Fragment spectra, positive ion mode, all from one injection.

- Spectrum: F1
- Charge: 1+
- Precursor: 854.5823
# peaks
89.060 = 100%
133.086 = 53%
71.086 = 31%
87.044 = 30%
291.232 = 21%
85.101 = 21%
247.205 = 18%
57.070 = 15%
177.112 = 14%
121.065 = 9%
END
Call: Main product ions: 133.086 C6H13O3+, 89.060 C4H9O2+, 71.086 C5H11+. [M+NH4]+ of C43H80O15; a weak lead is CCCCCCCCCc1ccc(OCCOCCOCCOCCOCCOCCOCCOCCOCCOCCOCCOCCOCCOCCO)cc1 or something close to it. Likely class: Phenol ethers. Confidence 0.52. RT = 408 s.
Chance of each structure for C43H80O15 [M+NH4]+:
- CCCCCCCCCc1ccc(OCCOCCOCCOCCOCCOCCOCCOCCOCCOCCOCCOCCOCCOCCO)cc1 (0.33)
- CCC(C)CCC(CC)c1ccc(OCCOCCOCCOCCOCCOCCOCCOCCOCCOCCOCCOCCOCCOCCO)cc1 (0.06)
- CCCCCCC(C)(C)c1ccc(OCCOCCOCCOCCOCCOCCOCCOCCOCCOCCOCCOCCOCCOCCO)cc1 (0.04)
- other (0.57)

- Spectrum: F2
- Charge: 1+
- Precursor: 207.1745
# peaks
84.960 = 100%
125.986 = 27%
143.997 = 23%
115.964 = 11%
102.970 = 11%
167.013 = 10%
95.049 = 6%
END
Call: Best ion formula, uncertain: C14H23O+. This scan alone may not settle the call. Some main peaks are unassigned, so the spectrum may be mixed. RT = 400 s

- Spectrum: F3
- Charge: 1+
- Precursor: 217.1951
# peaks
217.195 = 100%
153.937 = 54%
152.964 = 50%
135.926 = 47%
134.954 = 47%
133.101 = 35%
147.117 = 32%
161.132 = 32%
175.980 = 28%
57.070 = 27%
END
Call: Losses from the precursor: C4H8 to 161.132. Best ion formula, uncertain: C16H25+. This scan alone may not settle the call. RT = 407 s

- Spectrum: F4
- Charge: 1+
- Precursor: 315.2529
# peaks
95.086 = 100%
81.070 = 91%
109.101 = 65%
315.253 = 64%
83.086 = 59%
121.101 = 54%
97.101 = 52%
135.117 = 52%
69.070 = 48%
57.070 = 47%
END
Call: [M+H]+ of C18H34O4; a weak lead is Octadecanedioic acid, O=C(O)CCCCCCCCCCCCCCCCC(=O)O or something close to it. Confidence 0.59. RT = 397 s.
Chance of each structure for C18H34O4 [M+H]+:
- Octadecanedioic acid, O=C(O)CCCCCCCCCCCCCCCCC(=O)O (0.59)
- other (0.41)

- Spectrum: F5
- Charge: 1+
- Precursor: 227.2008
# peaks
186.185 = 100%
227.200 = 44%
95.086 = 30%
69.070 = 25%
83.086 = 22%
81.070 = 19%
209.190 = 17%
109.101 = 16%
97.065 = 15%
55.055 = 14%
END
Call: Losses from the precursor: H2O to 209.190. Ion C14H27O2+, likely [M+H]+ of C14H26O2; structure open. Confidence 0.94. RT = 401 s

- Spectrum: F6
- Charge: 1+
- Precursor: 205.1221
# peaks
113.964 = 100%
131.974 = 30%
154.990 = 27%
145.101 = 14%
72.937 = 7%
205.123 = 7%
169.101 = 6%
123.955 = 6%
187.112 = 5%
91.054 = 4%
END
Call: Losses from the precursor: C2H4O2 to 145.101. The ion is C13H17O2+. Some main peaks are unassigned, so the spectrum may be mixed. RT = 397 s

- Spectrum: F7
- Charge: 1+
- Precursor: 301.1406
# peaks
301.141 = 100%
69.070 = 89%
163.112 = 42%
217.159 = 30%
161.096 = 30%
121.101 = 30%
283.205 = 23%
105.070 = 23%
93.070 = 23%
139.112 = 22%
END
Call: Best ion formula, uncertain: C16H22NaO4+. This scan alone may not settle the call. Confidence 0.75. RT = 408 s

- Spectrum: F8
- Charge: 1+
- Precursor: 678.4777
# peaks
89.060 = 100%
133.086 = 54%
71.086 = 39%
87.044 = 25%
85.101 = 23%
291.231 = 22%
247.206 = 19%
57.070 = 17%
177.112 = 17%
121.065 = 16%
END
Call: Fragment formulas: 133.086 C6H13O3+, 89.060 C4H9O2+. [M+NH4]+ of C35H64O11; a weak lead is CC(C)CCCCCCc1ccc(OCCOCCOCCOCCOCCOCCOCCOCCOCCOCCO)cc1 or something close to it. Likely class: Phenol ethers. Confidence 0.52. RT = 410 s.
Chance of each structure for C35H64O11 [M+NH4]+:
- CCCCCCCCCc1ccc(OCCOCCOCCOCCOCCOCCOCCOCCOCCOCCO)cc1 (0.29)
- CCCCCCC(C)(C)c1ccc(OCCOCCOCCOCCOCCOCCOCCOCCOCCOCCO)cc1 (0.14)
- CC(C)C(C)CC(C)(C)c1ccc(OCCOCCOCCOCCOCCOCCOCCOCCOCCOCCO)cc1 (0.06)
- CC(C)CCCCCCc1ccc(OCCOCCOCCOCCOCCOCCOCCOCCOCCOCCO)cc1 (0.03)
- other (0.48)

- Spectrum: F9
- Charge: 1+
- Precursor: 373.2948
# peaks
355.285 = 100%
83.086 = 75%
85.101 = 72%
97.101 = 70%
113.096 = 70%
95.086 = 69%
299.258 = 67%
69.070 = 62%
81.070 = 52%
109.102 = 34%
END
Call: Losses from the precursor: H2O to 355.285. Probably MG 18:1;O, C21H40O5, as [M+H]+. Confidence 0.88. RT = 399 s

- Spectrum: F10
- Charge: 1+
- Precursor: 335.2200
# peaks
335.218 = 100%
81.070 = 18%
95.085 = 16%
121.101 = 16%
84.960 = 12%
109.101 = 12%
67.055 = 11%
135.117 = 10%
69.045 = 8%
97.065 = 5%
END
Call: Assigned ions: 121.101 C9H13+, 95.085 C7H11+, 81.070 C6H9+. Ion C18H32NaO4+, likely [M+Na]+ of C18H32O4; structure open. Confidence 0.82. RT = 411 s

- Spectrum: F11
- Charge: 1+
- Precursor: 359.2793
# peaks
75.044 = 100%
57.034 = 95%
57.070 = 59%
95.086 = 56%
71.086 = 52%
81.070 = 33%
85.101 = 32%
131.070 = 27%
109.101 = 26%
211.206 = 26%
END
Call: The ion is C20H39O5+. Confidence 0.98. RT = 400 s.
Chance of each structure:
- [3-(2,3-dihydroxypropoxy)-2-hydroxypropyl] tetradecanoate, CCCCCCCCCCCCCC(=O)OCC(O)COCC(O)CO as [M+H-H2O]+ (0.27)
- CCCCCCCCCCCCCC(=O)OC(CO)COCC(O)CO as [M+H-H2O]+ (0.06)
- 2,3-dihydroxypropyl 2-tetradecyloxirane-2-carboxylate, CCCCCCCCCCCCCCC1(C(=O)OCC(O)CO)CO1 as [M+H]+ (0.04)
- other (0.63)

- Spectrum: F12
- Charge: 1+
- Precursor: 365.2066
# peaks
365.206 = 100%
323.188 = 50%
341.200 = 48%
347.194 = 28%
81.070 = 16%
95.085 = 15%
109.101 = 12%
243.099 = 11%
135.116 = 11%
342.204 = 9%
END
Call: Fragments with one fitting formula: 135.116 C10H15+, 109.101 C8H13+, 95.085 C7H11+, 81.070 C6H9+. No formula scored well. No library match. RT = 398 s

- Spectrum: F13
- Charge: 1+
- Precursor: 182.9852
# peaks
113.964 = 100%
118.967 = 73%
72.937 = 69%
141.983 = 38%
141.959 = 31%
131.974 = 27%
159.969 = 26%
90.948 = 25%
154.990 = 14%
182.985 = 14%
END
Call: Reads as inorganic or metal-containing ion. Confidence 0.80. RT = 411 s

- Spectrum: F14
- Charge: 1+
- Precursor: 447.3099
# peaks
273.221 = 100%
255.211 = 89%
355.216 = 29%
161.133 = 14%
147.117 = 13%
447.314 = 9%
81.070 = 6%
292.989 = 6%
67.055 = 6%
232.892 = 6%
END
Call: Assigned ions: 273.221 C19H29O+, 255.211 C19H27+, 161.133 C12H17+, 147.117 C11H15+, 81.070 C6H9+, 67.055 C5H7+. [M+H]+ of C27H42O5; a weak lead is CC1COC2(OC3CC4C5CCC6CC(O)CCC6(C)C5CCC4(C)C3C2C)C(O)C1=O or something close to it. Confidence 0.50. RT = 399 s.
Chance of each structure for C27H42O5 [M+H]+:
- CC1COC2(OC3CC4C5CCC6CC(O)CCC6(C)C5CCC4(C)C3C2C)C(O)C1=O (0.26)
- CC1C2C(CC3C4CCC5CC(O)CCC5(C)C4CCC32C)OC12CCC(C(=O)O)CO2 (in silico) (0.05)
- other (0.69)

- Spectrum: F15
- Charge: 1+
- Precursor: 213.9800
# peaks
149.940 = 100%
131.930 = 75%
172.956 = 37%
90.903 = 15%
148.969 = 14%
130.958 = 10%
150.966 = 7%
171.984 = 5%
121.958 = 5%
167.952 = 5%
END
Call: Reads as inorganic or metal-containing ion. Confidence 0.80. RT = 405 s

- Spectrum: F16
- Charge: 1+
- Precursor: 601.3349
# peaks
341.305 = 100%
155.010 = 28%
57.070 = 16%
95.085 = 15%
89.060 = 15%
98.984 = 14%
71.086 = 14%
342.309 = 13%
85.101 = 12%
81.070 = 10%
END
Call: Fragments: 341.305 C21H41O3+, 155.010 C3H8O5P+, 98.984 H4O4P+, 95.085 C7H11+, 89.060 C4H9O2+, 57.070 C4H9+. Probably LPI 18:0, C27H53O12P, as [M+H]+. Confidence 0.72. RT = 407 s

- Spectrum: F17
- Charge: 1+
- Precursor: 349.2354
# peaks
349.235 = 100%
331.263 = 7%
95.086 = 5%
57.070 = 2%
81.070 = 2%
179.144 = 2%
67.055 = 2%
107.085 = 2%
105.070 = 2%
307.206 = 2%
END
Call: Best ion formula, uncertain: C19H34NaO4+. This scan alone may not settle the call. Confidence 0.73. RT = 402 s

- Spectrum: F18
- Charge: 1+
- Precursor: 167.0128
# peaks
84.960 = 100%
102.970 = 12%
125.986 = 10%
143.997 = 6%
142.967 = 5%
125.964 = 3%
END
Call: Reads as inorganic or metal-containing ion. Confidence 0.80. RT = 408 s

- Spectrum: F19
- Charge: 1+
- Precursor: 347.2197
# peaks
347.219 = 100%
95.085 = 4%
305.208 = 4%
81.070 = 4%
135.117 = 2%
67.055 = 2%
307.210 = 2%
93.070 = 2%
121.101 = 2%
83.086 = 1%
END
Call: Best ion formula, uncertain: C19H32NaO4+. This ion alone may not settle the call. Confidence 0.79. RT = 402 s

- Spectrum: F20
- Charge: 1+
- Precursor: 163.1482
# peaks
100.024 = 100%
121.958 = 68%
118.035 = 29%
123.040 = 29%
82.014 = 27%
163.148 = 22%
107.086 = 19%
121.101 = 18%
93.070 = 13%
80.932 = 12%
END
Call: Losses from the precursor: C3H6 to 121.101, C4H8 to 107.086. The ion is C12H19+. This scan alone may not settle the call. Some main peaks are unassigned, so the spectrum may be mixed. RT = 413 s

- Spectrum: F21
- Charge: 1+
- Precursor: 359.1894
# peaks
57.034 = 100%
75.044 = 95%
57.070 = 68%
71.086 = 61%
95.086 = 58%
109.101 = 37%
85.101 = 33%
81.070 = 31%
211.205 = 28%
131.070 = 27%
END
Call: Fragments with one fitting formula: 95.086 C7H11+, 75.044 C3H7O2+, 71.086 C5H11+, 57.070 C4H9+, 57.034 C3H5O+. Formula candidates: C18H31O5S+ 0.14. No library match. RT = 398 s

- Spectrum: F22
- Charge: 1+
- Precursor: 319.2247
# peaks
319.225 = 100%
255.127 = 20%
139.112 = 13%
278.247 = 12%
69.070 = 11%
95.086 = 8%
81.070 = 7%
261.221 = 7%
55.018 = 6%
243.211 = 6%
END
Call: The ion is C18H32NaO3+. This ion alone may not settle the call. Confidence 0.96. RT = 412 s

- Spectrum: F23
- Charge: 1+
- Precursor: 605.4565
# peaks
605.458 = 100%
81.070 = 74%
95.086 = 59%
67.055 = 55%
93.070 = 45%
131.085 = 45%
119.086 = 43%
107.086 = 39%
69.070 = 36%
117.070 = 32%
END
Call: Best ion formula, uncertain: C40H61O4+. RT = 398 s

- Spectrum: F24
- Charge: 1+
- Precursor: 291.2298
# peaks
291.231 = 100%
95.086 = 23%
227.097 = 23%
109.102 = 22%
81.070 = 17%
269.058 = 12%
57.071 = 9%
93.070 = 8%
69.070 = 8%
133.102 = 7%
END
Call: Best ion formula, uncertain: C17H32NaO2+. Confidence 0.54. RT = 401 s

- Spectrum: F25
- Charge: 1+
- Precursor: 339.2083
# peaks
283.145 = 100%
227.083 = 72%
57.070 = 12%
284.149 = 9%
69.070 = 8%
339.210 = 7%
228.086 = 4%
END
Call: Losses from the precursor: C4H8 to 283.145. Fragments with one fitting formula: 69.070 C5H9+, 57.070 C4H9+. Formula candidates: C19H32O3P+ 0.22; C20H32ClO2+ 0.14. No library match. RT = 407 s

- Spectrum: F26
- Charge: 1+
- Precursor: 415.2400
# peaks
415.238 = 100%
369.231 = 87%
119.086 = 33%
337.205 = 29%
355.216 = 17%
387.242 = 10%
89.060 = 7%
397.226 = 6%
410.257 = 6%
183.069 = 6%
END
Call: Fragments with one fitting formula: 119.086 C9H11+, 89.060 C4H9O2+. No formula scored well. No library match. RT = 406 s

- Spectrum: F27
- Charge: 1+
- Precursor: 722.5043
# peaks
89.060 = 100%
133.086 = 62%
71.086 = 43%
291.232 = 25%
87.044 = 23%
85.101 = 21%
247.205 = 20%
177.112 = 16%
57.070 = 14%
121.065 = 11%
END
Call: Main product ions: 133.086 C6H13O3+, 89.060 C4H9O2+, 71.086 C5H11+. [M+NH4]+ of C37H68O12; a weak lead is CCCCCCCCCc1ccc(OCCOCCOCCOCCOCCOCCOCCOCCOCCOCCOCCO)cc1 or something close to it. Likely class: Phenol ethers. Confidence 0.53. RT = 410 s.
Chance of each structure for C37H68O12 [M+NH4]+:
- CCCCCCCCCc1ccc(OCCOCCOCCOCCOCCOCCOCCOCCOCCOCCOCCO)cc1 (0.37)
- CCCCCCC(C)(C)c1ccc(OCCOCCOCCOCCOCCOCCOCCOCCOCCOCCOCCO)cc1 (0.11)
- CCC(C)CCC(CC)c1ccc(OCCOCCOCCOCCOCCOCCOCCOCCOCCOCCOCCO)cc1 (0.06)
- other (0.46)

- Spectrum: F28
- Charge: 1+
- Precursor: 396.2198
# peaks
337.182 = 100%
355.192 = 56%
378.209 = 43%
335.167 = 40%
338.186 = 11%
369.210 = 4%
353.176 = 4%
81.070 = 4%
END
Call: Losses from the precursor: H2O to 378.209. Formula candidates: C21H34NO4S+ 0.87. The first would be C21H33NO4S as [M+H]+. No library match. RT = 411 s

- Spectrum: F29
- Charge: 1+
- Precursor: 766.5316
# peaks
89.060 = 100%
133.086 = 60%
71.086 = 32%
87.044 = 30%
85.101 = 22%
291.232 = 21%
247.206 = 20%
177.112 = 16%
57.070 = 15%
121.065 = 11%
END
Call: Fragments: 133.086 C6H13O3+, 89.060 C4H9O2+, 87.044 C4H7O2+, 71.086 C5H11+. [M+NH4]+ of C39H72O13; a weak lead is CCCCCCCCCc1ccc(OCCOCCOCCOCCOCCOCCOCCOCCOCCOCCOCCOCCO)cc1 or something close to it. Confidence 0.52. RT = 410 s.
Chance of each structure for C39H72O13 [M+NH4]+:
- CCCCCCCCCc1ccc(OCCOCCOCCOCCOCCOCCOCCOCCOCCOCCOCCOCCO)cc1 (0.33)
- CCCCCCC(C)(C)c1ccc(OCCOCCOCCOCCOCCOCCOCCOCCOCCOCCOCCOCCO)cc1 (0.04)
- other (0.63)

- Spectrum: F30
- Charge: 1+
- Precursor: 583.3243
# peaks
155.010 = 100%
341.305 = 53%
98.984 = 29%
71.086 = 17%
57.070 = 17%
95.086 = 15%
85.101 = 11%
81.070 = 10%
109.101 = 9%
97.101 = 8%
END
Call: Assigned ions: 341.305 C21H41O3+, 155.010 C3H8O5P+, 98.984 H4O4P+, 71.086 C5H11+. Probably LPI 18:0, C27H53O12P, as [M+H-H2O]+. Confidence 0.81. RT = 406 s

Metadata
Source: Mus musculus
Mass spectrometer: Q Exactive
Run details: treatment: control (no sleep deprivation); material: serum; method: C18 reverse phase, positive mode, Q Exactive; health: healthy; strain: C57BL/6N; extract: methanol-water (4:1)
Title: ONR Primary - plasma
